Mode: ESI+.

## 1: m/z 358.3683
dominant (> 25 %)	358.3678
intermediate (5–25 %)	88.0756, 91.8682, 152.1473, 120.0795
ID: Ion formula C22H48NO2+; adduct and structure open. RT = 7.2 min

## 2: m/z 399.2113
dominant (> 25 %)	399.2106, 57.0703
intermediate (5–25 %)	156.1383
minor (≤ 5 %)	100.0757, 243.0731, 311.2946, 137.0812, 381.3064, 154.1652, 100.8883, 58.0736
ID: Unassigned. RT = 8.1 min

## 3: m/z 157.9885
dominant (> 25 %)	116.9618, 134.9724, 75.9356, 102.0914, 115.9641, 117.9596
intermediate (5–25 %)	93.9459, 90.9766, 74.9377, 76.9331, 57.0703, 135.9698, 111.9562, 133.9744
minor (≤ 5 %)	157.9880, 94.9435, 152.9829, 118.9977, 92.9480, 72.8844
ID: Reads as inorganic or metal-containing ion. Confidence 0.80. RT = 6.9 min

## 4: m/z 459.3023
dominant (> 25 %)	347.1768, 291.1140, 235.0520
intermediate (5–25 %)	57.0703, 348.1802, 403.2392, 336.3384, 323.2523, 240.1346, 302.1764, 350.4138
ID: Losses from the precursor: C4H8 to 403.2392. Likely formula C28H43O3P ([M+H]+, ion C28H44O3P+). Confidence 0.89. RT = 9.1 min.
Chance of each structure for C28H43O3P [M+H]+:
  bis(2,4-ditert-butylphenyl) hydrogen phosphite, CC(C)(C)c1ccc(OP(O)Oc2ccc(C(C)(C)C)cc2C(C)(C)C)c(C(C)(C)C)c1, p=49%
  bis(3,5-ditert-butylphenyl) hydrogen phosphite, CC(C)(C)c1cc(OP(O)Oc2cc(C(C)(C)C)cc(C(C)(C)C)c2)cc(C(C)(C)C)c1, p=3%
  bis(3,4-ditert-butylphenyl) hydrogen phosphite, CC(C)(C)c1ccc(OP(O)Oc2ccc(C(C)(C)C)c(C(C)(C)C)c2)cc1C(C)(C)C, p=3%
  something else, p=45%

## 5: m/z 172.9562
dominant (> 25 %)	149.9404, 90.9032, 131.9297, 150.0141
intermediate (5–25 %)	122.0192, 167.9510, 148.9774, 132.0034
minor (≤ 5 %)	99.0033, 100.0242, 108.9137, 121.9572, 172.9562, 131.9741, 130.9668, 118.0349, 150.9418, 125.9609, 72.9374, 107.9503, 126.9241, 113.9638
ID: Reads as inorganic or metal-containing ion. Confidence 0.80. RT = 12.0 min

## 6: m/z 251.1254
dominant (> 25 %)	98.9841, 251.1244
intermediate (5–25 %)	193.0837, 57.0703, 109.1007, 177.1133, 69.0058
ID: Tentative composition C12H20NaO4+. Confidence 0.88. RT = 5.3 min

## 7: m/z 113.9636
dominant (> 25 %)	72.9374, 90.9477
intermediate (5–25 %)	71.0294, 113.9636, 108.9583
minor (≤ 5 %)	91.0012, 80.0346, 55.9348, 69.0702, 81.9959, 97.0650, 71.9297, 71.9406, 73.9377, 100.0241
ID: Probably not a sample metabolite as such: iron adduct ion, FeC2H4NO+. Confidence 0.97. RT = 5.8 min

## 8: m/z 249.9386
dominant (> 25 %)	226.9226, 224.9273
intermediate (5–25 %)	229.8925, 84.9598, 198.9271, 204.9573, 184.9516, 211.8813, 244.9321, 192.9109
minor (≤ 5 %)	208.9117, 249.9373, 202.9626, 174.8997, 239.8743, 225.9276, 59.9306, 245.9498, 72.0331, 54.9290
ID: Reads as inorganic or metal-containing ion. Confidence 0.80. RT = 12.0 min

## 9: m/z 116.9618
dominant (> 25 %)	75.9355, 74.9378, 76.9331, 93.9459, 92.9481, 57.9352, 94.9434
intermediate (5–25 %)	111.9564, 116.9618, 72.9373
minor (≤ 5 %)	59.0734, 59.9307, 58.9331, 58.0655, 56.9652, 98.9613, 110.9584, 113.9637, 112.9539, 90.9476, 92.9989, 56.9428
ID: Reads as inorganic or metal-containing ion. Confidence 0.80. RT = 12.0 min

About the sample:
MS platform: Q Exactive
Preparation in this study: Bile acid standards analysed by reverse-phase C18 UHPLC on a Thermo Q Exactive in positive electrospray mode with MS/MS; sulfadimethoxine internal standard.
This injection: material: deoxycholic acid; run type: standard; method: C18 reverse phase, positive ESI, Q Exactive
Study: ONR Primary Bile acids
Tags: GNPS, Metabolomics, Bile acids
